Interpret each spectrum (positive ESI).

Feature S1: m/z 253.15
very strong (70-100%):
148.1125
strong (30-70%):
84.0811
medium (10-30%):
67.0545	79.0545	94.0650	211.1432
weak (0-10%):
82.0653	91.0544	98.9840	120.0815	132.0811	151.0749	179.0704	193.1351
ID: Small ions: 132.0811 C9H10N+, 94.0650 C6H8N+, 84.0811 C5H10N+, 82.0653 C5H8N+. RT = 4.1 min

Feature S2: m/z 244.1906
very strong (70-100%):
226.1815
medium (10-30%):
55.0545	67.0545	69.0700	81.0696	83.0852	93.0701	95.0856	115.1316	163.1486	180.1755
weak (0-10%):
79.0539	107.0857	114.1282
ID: Small ions: 95.0856 C7H11+, 83.0852 C6H11+, 81.0696 C6H9+, 69.0700 C5H9+, 67.0545 C5H7+, 55.0545 C4H7+. RT = 4.1 min

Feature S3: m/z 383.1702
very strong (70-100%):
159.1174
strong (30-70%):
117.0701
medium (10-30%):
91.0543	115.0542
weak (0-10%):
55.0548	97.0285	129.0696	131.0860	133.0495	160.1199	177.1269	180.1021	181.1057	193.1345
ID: Small ions: 133.0495 C5H9O4+, 129.0696 C10H9+, 117.0701 C9H9+, 115.0542 C9H7+, 91.0543 C7H7+. RT = 4.2 min

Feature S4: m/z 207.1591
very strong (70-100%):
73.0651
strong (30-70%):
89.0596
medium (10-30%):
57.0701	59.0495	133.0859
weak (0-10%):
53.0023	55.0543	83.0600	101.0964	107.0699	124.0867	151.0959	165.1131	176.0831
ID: Small ions: 165.1131 C8H13N4+, 133.0859 C6H13O3+, 124.0867 C6H10N3+, 89.0596 C4H9O2+, 73.0651 C4H9O+, 59.0495 C3H7O+, 57.0701 C4H9+. RT = 4.2 min

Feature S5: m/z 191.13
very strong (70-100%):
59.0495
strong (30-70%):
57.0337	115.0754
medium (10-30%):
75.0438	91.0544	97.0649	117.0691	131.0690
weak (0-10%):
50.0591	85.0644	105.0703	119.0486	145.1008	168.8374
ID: Small ions: 145.1008 C11H13+, 59.0495 C3H7O+. RT = 4.1 min

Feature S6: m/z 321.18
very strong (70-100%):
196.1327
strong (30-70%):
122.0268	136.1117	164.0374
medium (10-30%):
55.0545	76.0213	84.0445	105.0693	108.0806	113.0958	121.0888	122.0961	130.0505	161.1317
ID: Small ions: 136.1117 C9H14N+, 122.0961 C8H12N+, 113.0958 C7H13O+, 108.0806 C7H10N+, 84.0445 C4H6NO+, 55.0545 C4H7+. RT = 4.0 min

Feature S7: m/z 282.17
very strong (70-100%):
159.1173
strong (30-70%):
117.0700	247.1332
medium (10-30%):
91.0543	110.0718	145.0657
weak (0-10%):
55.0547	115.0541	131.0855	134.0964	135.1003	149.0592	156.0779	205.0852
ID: Small ions: 131.0855 C10H11+, 117.0700 C9H9+, 91.0543 C7H7+, 55.0547 C4H7+. RT = 4.2 min

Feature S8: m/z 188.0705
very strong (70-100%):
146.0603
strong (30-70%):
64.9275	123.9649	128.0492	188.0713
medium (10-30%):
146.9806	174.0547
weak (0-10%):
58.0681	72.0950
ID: Small ions: 128.0492 C9H6N+. RT = 4.1 min

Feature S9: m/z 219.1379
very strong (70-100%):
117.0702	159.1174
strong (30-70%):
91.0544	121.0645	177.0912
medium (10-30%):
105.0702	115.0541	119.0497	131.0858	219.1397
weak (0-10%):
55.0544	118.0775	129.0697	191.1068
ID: Small ions: 131.0858 C10H11+, 121.0645 C8H9O+, 117.0702 C9H9+, 115.0541 C9H7+, 105.0702 C8H9+, 91.0544 C7H7+, 55.0544 C4H7+. RT = 4.2 min

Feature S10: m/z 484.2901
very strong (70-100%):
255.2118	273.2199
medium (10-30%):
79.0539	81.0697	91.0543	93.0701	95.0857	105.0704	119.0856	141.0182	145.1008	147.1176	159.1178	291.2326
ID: Small ions: 145.1008 C11H13+, 141.0182 C6H5O4+, 119.0856 C9H11+, 95.0857 C7H11+, 93.0701 C7H9+, 91.0543 C7H7+, 81.0697 C6H9+, 79.0539 C6H7+. RT = 4.1 min

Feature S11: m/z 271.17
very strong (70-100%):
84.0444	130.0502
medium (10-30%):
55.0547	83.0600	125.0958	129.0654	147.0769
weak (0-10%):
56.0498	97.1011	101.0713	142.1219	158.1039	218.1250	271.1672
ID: Small ions: 125.0958 C8H13O+, 97.1011 C7H13+, 83.0600 C4H7N2+, 56.0498 C3H6N+. RT = 4.2 min

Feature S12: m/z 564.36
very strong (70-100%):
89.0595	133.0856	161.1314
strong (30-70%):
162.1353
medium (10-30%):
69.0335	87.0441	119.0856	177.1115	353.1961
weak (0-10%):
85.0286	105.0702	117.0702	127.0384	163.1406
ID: Small ions: 133.0856 C6H13O3+, 119.0856 C9H11+, 117.0702 C9H9+, 105.0702 C8H9+, 89.0595 C4H9O2+, 87.0441 C4H7O2+, 85.0286 C4H5O2+, 69.0335 C4H5O+. RT = 4.2 min

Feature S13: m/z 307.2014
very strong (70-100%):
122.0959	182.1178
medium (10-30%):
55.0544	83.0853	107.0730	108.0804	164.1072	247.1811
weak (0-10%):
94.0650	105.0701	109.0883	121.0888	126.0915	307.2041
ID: Small ions: 164.1072 C10H14NO+, 126.0915 C7H12NO+, 108.0804 C7H10N+, 105.0701 C8H9+, 83.0853 C6H11+, 55.0544 C4H7+. RT = 4.1 min

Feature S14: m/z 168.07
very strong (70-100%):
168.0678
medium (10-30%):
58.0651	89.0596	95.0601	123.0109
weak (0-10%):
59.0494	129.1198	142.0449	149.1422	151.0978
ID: Small ions: 95.0601 C5H7N2+, 89.0596 C4H9O2+, 59.0494 C3H7O+, 58.0651 C3H8N+. RT = 4.1 min

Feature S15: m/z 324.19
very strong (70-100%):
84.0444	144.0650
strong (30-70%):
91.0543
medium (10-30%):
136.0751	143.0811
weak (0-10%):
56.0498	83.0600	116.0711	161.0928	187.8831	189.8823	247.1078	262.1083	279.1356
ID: Small ions: 144.0650 C6H10NO3+, 143.0811 C6H11N2O2+, 91.0543 C7H7+, 84.0444 C4H6NO+, 83.0600 C4H7N2+, 56.0498 C3H6N+. RT = 4.2 min

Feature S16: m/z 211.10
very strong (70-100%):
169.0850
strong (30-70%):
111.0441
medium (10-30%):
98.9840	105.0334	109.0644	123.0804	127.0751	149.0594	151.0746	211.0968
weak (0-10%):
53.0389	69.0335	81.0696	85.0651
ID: Small ions: 81.0696 C6H9+, 53.0389 C4H5+. RT = 4.1 min

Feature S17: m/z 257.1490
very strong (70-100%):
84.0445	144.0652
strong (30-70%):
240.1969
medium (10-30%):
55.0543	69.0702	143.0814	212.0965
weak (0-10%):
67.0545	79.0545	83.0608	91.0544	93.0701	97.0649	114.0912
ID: Small ions: 144.0652 C6H10NO3+, 143.0814 C6H11N2O2+, 114.0912 C6H12NO+, 97.0649 C6H9O+, 93.0701 C7H9+, 91.0544 C7H7+, 84.0445 C4H6NO+, 83.0608 C4H7N2+, 79.0545 C6H7+, 69.0702 C5H9+, 67.0545 C5H7+, 55.0543 C4H7+. RT = 4.2 min

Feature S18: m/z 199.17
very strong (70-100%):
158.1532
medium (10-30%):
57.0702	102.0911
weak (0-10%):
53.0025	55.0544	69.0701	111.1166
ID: Small ions: 111.1166 C8H15+, 69.0701 C5H9+, 57.0702 C4H9+. RT = 4.1 min

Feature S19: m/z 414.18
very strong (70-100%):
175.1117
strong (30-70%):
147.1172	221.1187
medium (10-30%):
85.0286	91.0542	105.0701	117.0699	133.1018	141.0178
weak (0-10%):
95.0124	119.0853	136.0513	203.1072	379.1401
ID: Small ions: 147.1172 C11H15+, 119.0853 C9H11+, 117.0699 C9H9+, 105.0701 C8H9+, 95.0124 C5H3O2+, 91.0542 C7H7+, 85.0286 C4H5O2+. RT = 4.2 min

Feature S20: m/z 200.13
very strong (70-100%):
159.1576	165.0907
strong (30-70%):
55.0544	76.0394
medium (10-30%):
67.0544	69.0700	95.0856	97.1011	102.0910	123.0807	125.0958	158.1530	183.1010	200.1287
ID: Small ions: 123.0807 C8H11O+, 97.1011 C7H13+, 95.0856 C7H11+, 76.0394 C2H6NO2+, 69.0700 C5H9+, 67.0544 C5H7+, 55.0544 C4H7+. RT = 4.1 min

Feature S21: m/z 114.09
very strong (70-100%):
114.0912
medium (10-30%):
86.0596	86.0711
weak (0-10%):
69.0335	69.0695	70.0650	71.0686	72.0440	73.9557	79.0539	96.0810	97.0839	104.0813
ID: Small ions: 96.0810 C6H10N+, 86.0711 C3H8N3+, 86.0596 C4H8NO+, 72.0440 C3H6NO+, 70.0650 C4H8N+, 69.0695 C5H9+, 69.0335 C4H5O+. RT = 4.1 min

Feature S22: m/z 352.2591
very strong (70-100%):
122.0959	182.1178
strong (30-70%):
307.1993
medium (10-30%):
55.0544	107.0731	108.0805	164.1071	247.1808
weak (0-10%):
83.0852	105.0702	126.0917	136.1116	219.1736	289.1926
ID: Small ions: 164.1071 C10H14NO+, 126.0917 C7H12NO+, 108.0805 C7H10N+, 105.0702 C8H9+, 83.0852 C6H11+, 55.0544 C4H7+. RT = 4.2 min

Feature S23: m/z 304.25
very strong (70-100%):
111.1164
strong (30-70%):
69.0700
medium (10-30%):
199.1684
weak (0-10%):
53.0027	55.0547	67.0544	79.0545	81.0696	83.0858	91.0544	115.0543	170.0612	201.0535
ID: Small ions: 111.1164 C8H15+, 69.0700 C5H9+. RT = 4.2 min

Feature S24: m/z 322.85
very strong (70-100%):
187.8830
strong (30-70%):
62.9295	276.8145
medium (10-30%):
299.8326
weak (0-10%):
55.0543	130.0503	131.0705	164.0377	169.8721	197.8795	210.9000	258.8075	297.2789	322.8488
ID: Reads as inorganic or metal-containing ion. RT = 4.1 min

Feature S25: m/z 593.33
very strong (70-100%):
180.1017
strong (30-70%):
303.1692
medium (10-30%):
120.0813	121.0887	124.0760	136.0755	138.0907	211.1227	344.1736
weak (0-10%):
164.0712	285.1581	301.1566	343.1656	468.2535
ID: Small ions: 136.0755 C8H10NO+, 124.0760 C7H10NO+. RT = 4.1 min

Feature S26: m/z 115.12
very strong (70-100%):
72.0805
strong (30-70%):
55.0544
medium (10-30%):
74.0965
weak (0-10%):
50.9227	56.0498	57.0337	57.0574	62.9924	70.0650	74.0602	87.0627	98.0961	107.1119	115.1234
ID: No annotation. RT = 4.2 min

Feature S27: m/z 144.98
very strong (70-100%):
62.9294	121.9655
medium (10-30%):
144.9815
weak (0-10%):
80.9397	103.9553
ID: Reads as inorganic or metal-containing ion. RT = 4.1 min

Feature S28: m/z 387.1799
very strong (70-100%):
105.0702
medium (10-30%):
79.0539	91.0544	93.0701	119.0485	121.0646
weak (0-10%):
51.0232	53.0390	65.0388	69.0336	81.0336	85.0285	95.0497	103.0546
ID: Small ions: 121.0646 C8H9O+, 105.0702 C8H9+, 103.0546 C8H7+, 93.0701 C7H9+, 91.0544 C7H7+, 79.0539 C6H7+, 69.0336 C4H5O+, 53.0390 C4H5+. RT = 4.1 min

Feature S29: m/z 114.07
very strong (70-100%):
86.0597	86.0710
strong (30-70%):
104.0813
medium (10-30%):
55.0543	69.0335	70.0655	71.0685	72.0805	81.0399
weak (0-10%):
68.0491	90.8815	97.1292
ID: Unassigned. RT = 4.2 min

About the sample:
Species: Homo sapiens
Acquired on: Q Exactive
Preparation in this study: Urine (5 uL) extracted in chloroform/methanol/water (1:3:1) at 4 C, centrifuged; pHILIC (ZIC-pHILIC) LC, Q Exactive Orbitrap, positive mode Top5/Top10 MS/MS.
Method: pHILIC, Q Exactive, positive mode MS/MS
Clinical group: resistant hypertension patients
Material: urine
Extract: chloroform/methanol/water (1:3:1)
Smoking: NonSmoker
Dataset: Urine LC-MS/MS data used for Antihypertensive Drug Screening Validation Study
